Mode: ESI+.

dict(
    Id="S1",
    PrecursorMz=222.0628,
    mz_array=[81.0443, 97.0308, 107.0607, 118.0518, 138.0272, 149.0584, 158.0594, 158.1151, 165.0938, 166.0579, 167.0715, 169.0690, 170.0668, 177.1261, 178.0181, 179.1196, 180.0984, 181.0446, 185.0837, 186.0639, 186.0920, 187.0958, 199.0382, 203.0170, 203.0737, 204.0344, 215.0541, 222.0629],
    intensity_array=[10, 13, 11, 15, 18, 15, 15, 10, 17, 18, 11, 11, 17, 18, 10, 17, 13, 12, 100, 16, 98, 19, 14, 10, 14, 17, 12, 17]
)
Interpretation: Tentative composition C10H10ClN4+. What was isolated is the M+1 isotope of that ion. It comes off at 43 s.
